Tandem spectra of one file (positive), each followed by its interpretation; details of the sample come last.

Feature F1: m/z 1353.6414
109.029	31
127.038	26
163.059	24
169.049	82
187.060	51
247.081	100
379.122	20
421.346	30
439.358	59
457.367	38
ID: Fragments with one fitting formula: 109.029 C6H5O2+. No confident formula. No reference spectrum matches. Eluted at 270 s.

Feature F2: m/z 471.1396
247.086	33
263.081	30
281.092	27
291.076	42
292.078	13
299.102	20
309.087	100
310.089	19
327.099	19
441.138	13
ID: Ion formula probably C23H23N2O9+. Estimated probability 0.83. Eluted at 232 s.
Annotated peaks: 327.099 = C17H15N2O5+ (loss of C6H8O4); 309.087 = C17H13N2O4+ (loss of C6H10O5); 299.102 = C16H15N2O4+ (loss of C7H8O5); 291.076 = C17H11N2O3+ (loss of C6H12O6); 281.092 = C16H13N2O3+ (loss of C7H10O6); 263.081 = C16H11N2O2+; 247.086 = C16H11N2O+

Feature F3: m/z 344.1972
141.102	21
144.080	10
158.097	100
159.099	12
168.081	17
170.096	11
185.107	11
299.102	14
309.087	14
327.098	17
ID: Tentative formulas, best first: C19H26N3O3+ (64% of fragment height). If right, neutral C19H25N3O3, [M+H]+. If C19H26N3O3+: fragments: 185.107 C12H13N2+, 170.096 C12H12N+, 168.081 C12H10N+, 158.097 C11H12N+, 144.080 C10H10N+, 141.102 C7H13N2O+. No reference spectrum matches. Eluted at 227 s.

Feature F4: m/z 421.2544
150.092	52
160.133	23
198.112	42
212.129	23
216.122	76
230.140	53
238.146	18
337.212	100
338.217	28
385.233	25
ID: Ion formula probably C19H37N2O8+. Estimated probability 0.50. Eluted at 222 s.
Ranked candidates for C19H36N2O8 [M+H]+: CCOC(=O)C(CC(C)C)NC(=O)C(NCC(=O)C(O)C(O)C(O)CO)C(C)C (in silico), p=11%; not listed, p=89%
Annotated peaks: 385.233 = C19H33N2O6+ (loss of 2 H2O); 337.212 = C18H29N2O4+ (loss of CH8O4); 212.129 = C11H18NO3+; 198.112 = C10H16NO3+; 160.133 = C8H18NO2+; 150.092 = C9H12NO+

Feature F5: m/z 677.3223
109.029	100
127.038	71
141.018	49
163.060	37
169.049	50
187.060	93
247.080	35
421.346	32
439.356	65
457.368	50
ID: Fragments with one fitting formula: 109.029 C6H5O2+. No confident formula. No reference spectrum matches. Eluted at 268 s.

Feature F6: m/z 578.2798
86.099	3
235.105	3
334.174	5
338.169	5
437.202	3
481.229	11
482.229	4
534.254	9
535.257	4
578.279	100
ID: C25H41N5NaO9+; most likely C25H41N5O9 as [M+Na]+. No structure assigned. Estimated probability 0.89. Eluted at 208 s.
Annotated peaks: 578.279 = C25H41N5NaO9+ (precursor); 534.254 = C23H37N5NaO8+ (loss of C2H4O); 481.229 = C22H33N4O8+ (loss of C3H8NNaO); 338.169 = C14H25N3NaO5+; 334.174 = C15H25N3NaO4+

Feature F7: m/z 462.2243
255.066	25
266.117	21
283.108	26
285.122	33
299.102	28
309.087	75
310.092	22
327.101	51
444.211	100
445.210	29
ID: No confident formula. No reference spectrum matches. Eluted at 224 s.

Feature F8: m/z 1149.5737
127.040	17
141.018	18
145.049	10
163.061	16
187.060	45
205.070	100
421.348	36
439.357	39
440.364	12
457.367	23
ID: Tentatively CC(=O)OC1C(OC2OC(C)C(O)C(O)C2O)C(C)(C)CC2C3=CCC4C5(C)CCC(OC6OC(C(=O)O)C(O)C(OC7OC(CO)C(O)C7O)C6OC6OC(CO)C(O)C(O)C6O)C(C)(C)C5CCC4(C)C3(C)CC(O)C21CO or a related isomer (C55H88O25, [M+H]+). Estimated probability 0.51. Eluted at 260 s.
Annotated peaks: 457.367 = C30H49O3+; 440.364 = C30H48O2+•; 439.357 = C30H47O2+; 421.348 = C30H45O+; 205.070 = C8H13O6+; 187.060 = C8H11O5+; 163.061 = C6H11O5+; 145.049 = C6H9O4+; 141.018 = C6H5O4+; 127.040 = C6H7O3+

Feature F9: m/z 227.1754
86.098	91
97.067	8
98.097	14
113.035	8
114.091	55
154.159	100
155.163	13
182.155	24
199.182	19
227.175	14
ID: Ion formula probably C12H23N2O2+. This spectrum alone may not be enough to confirm it. Estimated probability 0.67. Eluted at 240 s.
Annotated peaks: 227.175 = C12H23N2O2+ (precursor); 154.159 = C10H20N+ (loss of C2H3NO2); 114.091 = C6H12NO+ (loss of C6H11NO); 113.035 = C4H5N2O2+ (loss of C8H18); 98.097 = C6H12N+ (loss of C6H11NO2)

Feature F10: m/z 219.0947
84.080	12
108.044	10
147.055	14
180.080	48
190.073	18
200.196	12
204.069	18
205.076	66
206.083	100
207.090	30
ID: No confident formula. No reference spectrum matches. Eluted at 234 s.

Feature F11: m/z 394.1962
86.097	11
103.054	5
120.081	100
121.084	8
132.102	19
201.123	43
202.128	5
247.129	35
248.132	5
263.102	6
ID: Tentatively Phe-Leu-Asp, CC(C)CC(NC(=O)C(N)Cc1ccccc1)C(=O)NC(CC(=O)O)C(=O)O or a related isomer (C19H27N3O6, [M+H]+). Likely class: Carboxylic acids and derivatives. Estimated probability 0.52. Eluted at 203 s.
Annotated peaks: 247.129 = C10H19N2O5+ (loss of C9H9NO); 201.123 = C9H17N2O3+ (loss of C10H11NO3); 132.102 = C6H14NO2+; 120.081 = C8H10N+; 103.054 = C8H7+; 86.097 = C5H12N+

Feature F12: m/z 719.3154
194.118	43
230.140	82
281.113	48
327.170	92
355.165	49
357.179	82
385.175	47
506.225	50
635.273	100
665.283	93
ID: Precursor loses 3 H2O to 665.283. Tentative formulas, best first: C37H48N2NaO11+ (91% of fragment height). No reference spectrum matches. Eluted at 213 s.

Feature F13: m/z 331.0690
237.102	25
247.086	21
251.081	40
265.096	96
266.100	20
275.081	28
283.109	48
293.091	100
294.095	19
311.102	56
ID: Composition C17H12N2NaO4+; not identified further. This ion alone may not settle the call. Some main peaks are unassigned, so the spectrum may be mixed. Eluted at 256 s.

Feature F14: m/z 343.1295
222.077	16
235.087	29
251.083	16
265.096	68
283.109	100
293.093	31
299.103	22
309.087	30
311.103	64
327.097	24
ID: C18H19N2O5+; most likely C18H18N2O5 as [M+H]+. No structure assigned. Estimated probability 0.92. Eluted at 244 s.
Annotated peaks: 327.097 = C17H15N2O5+ (loss of CH4); 311.103 = C17H15N2O4+ (loss of CH4O); 309.087 = C17H13N2O4+ (loss of CH6O); 299.103 = C16H15N2O4+ (loss of C2H4O); 293.093 = C17H13N2O3+ (loss of CH6O2); 265.096 = C16H13N2O2+ (loss of C2H6O3); 235.087 = C15H11N2O+ (loss of C3H8O4); 222.077 = C11H12NO4+ (loss of C7H7NO)

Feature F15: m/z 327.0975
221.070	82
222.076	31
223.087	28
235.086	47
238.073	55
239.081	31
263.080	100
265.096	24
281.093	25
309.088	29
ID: C17H15N2O5+; most likely C17H14N2O5 as [M+H]+. No structure assigned. Eluted at 261 s.

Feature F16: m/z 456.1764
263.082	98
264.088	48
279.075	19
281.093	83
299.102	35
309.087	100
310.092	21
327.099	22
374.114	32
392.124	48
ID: Ion formula probably C23H26N3O7+. Estimated probability 0.60. Eluted at 254 s.
Annotated peaks: 392.124 = C21H18N3O5+ (loss of C2H8O2); 374.114 = C21H16N3O4+ (loss of C2H10O3); 309.087 = C17H13N2O4+ (loss of C6H13NO3); 299.102 = C16H15N2O4+ (loss of C7H11NO3); 281.093 = C16H13N2O3+ (loss of C7H13NO4); 263.082 = C16H11N2O2+ (loss of C7H15NO5)

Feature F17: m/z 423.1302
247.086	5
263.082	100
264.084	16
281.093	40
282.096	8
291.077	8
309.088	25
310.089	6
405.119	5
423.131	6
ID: Tentative formulas, best first: C16H24N4NaO6S+ (94% of fragment height). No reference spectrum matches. Eluted at 253 s.

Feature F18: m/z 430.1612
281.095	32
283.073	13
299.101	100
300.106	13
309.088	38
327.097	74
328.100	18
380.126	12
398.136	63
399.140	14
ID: Ion formula probably C21H24N3O7+. Eluted at 259 s.

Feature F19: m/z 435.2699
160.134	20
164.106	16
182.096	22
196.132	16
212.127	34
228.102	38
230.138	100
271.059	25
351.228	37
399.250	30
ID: Precursor loses 2 H2O to 399.250. Tentative formulas, best first: C20H39N2O8+ (48% of fragment height). If right, neutral C20H38N2O8, [M+H]+. If C20H39N2O8+: fragment formulas: 399.250 C20H35N2O6+, 351.228 C19H31N2O4+, 230.138 C11H20NO4+, 228.102 C14H14NO2+, 182.096 C13H12N+, 164.106 C10H14NO+, 160.134 C8H18NO2+. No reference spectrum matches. Eluted at 231 s.

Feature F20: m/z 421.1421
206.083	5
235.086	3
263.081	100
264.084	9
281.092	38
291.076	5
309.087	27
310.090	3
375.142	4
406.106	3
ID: Tentative formulas, best first: C20H25N2O6S+ (88% of fragment height). If right, neutral C20H24N2O6S, [M+H]+. If C20H25N2O6S+: fragment formulas: 309.087 C17H13N2O4+, 291.076 C17H11N2O3+, 281.092 C16H13N2O3+. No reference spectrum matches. Eluted at 265 s.

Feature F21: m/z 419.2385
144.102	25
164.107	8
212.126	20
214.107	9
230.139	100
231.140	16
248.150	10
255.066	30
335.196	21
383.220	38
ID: C19H35N2O8+; most likely C19H34N2O8 as [M+H]+. No structure assigned. Estimated probability 0.78. Eluted at 209 s.
Annotated peaks: 335.196 = C18H27N2O4+ (loss of CH8O4); 248.150 = C11H22NO5+ (loss of C8H13NO3); 230.139 = C11H20NO4+ (loss of C8H15NO4); 214.107 = C10H16NO4+; 164.107 = C10H14NO+; 144.102 = C7H14NO2+

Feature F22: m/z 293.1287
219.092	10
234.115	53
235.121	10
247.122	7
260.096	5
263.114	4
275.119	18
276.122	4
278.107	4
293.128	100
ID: C18H17N2O2+; most likely C18H16N2O2 as [M+H]+. No structure assigned. Estimated probability 0.87. Eluted at 250 s.
Ranked candidates for C18H16N2O2 [M+H]+: CCc1c[n+]2c(cc1C(=O)[O-])-c1[nH]c3ccccc3c1CC2, p=27%; CCc1c[n+]2c(cc1C(=O)CO)-c1[n-]c3ccccc3c1C2 (in silico), p=3%; not listed, p=70%
Annotated peaks: 293.128 = C18H17N2O2+ (precursor); 234.115 = C16H14N2+•; 219.092 = C15H11N2+ (loss of C3H6O2)

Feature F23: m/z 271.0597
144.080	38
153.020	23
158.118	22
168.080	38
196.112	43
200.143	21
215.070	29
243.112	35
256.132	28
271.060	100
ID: Composition C15H11O5+; not identified further. Some main peaks are unassigned, so the spectrum may be mixed. Eluted at 220 s.

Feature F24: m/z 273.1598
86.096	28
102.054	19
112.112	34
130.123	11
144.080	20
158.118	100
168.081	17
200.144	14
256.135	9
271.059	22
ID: Ion formula probably C16H21N2O2+. Estimated probability 0.80. Eluted at 223 s.
Annotated peaks: 200.144 = C14H18N+ (loss of C2H3NO2); 168.081 = C12H10N+ (loss of C4H11NO2); 158.118 = C8H16NO2+ (loss of C8H5N); 130.123 = C7H16NO+ (loss of C9H5NO); 112.112 = C7H14N+ (loss of C9H7NO2); 102.054 = C4H8NO2+ (loss of C12H13N); 86.096 = C5H12N+ (loss of C11H9NO2)

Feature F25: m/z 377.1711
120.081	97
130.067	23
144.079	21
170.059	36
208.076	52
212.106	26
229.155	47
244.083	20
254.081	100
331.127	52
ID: No confident formula. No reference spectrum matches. Eluted at 226 s.

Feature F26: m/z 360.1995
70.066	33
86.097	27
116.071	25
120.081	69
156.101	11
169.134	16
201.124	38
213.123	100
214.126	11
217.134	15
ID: Fragments with one fitting formula: 169.134 C9H17N2O+, 120.081 C8H10N+, 116.071 C5H10NO2+, 86.097 C5H12N+. Possible markers: 120.081 (phenylalanine immonium), 86.097 (leucine or isoleucine immonium). No confident formula. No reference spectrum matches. Eluted at 199 s.

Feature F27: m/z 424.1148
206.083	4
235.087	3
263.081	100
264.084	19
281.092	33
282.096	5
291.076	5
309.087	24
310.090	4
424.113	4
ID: C21H18N3O7+; most likely C21H17N3O7 as [M+H]+. No structure assigned. Estimated probability 0.85. Eluted at 266 s.
Ranked candidates for C21H17N3O7 [M+H]+: O=C(O)CC(NC(=O)c1cc2c([nH]c3ccccc32)c(-c2ccc(CO)o2)n1)C(=O)O (in silico), p=17%; not listed, p=83%
Annotated peaks: 424.113 = C21H18N3O7+ (precursor); 309.087 = C17H13N2O4+ (loss of C4H5NO3); 291.076 = C17H11N2O3+ (loss of C4H7NO4); 281.092 = C16H13N2O3+ (loss of C5H5NO4); 263.081 = C16H11N2O2+ (loss of C5H7NO5)

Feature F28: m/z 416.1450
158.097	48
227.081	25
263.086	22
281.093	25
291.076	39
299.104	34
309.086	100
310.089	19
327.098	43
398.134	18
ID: C20H22N3O7+; most likely C20H21N3O7 as [M+H]+. No structure assigned. Estimated probability 0.76. Eluted at 249 s.
Annotated peaks: 398.134 = C20H20N3O6+ (loss of H2O); 327.098 = C17H15N2O5+ (loss of C3H7NO2); 309.086 = C17H13N2O4+ (loss of C3H9NO3); 291.076 = C17H11N2O3+ (loss of C3H11NO4); 281.093 = C16H13N2O3+ (loss of C4H9NO4); 227.081 = C13H11N2O2+ (loss of C7H11NO5); 158.097 = C11H12N+

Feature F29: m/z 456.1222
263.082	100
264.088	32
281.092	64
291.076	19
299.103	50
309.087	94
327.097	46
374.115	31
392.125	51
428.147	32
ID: Ion formula probably C22H22N3O6S+. Estimated probability 0.56. Eluted at 255 s.
Annotated peaks: 392.125 = C21H18N3O5+ (loss of CH4OS); 374.115 = C21H16N3O4+ (loss of CH6O2S); 309.087 = C17H13N2O4+ (loss of C5H9NO2S); 299.103 = C16H15N2O4+ (loss of C6H7NO2S); 291.076 = C17H11N2O3+ (loss of C5H11NO3S); 281.092 = C16H13N2O3+ (loss of C6H9NO3S); 263.082 = C16H11N2O2+ (loss of C6H11NO4S)

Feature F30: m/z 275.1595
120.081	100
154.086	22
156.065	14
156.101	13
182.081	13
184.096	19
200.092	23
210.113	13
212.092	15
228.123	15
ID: Precursor loses C3H9NO2 to 184.096. Fragments with one fitting formula: 156.065 C7H10NO3+, 154.086 C8H12NO2+, 120.081 C8H10N+. Possible markers: 120.081 (phenylalanine immonium). Tentative formulas, best first: C12H23N2O5+ (66% of fragment height). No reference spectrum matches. Eluted at 202 s.

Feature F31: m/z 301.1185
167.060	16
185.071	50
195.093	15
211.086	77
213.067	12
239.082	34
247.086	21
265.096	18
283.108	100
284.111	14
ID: [M+H]+ of C16H16N2O4; best candidate, uncertain: 3,4,5-trihydroxy-1-(9H-pyrido[3,4-b]indol-1-yl)pentan-1-one, O=C(CC(O)C(O)CO)c1nccc2c1[nH]c1ccccc12. Estimated probability 0.52. Eluted at 193 s.
Ranked candidates for C16H16N2O4 [M+H]+: 3,4,5-trihydroxy-1-(9H-pyrido[3,4-b]indol-1-yl)pentan-1-one, O=C(CC(O)C(O)CO)c1nccc2c1[nH]c1ccccc12, p=52%; not listed, p=48%
Annotated peaks: 283.108 = C16H15N2O3+ (loss of H2O); 247.086 = C16H11N2O+ (loss of 3 H2O); 239.082 = C14H11N2O2+ (loss of C2H6O2); 211.086 = C13H11N2O+ (loss of C3H6O3); 185.071 = C11H9N2O+ (loss of C5H8O3); 167.060 = C11H7N2+ (loss of C5H10O4)

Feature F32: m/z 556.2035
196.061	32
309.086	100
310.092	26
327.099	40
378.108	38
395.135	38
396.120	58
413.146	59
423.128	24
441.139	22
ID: No confident formula. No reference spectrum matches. Eluted at 241 s.

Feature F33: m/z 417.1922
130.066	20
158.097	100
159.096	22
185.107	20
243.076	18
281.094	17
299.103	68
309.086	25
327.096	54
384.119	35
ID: Fragments with one fitting formula: 158.097 C11H12N+. No confident formula. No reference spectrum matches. Eluted at 243 s.

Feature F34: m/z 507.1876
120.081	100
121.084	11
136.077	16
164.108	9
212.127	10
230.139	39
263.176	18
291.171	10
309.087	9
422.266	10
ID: Fragments with one fitting formula: 120.081 C8H10N+. Possible markers: 120.081 (phenylalanine immonium). No confident formula. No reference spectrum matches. Eluted at 211 s.

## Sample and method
Source given for the study: food metagenome
MS platform: maXis
Preparation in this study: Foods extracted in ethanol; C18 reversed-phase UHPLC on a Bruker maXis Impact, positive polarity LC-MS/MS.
This injection: method: C18 RP-UHPLC, positive mode, maXis Impact; material: food; extract: ethanol; dose: 10x dilution
Data set: FOOD Project - Plate 1
Keywords: Global FoodOmics, plate_1, simple and complex
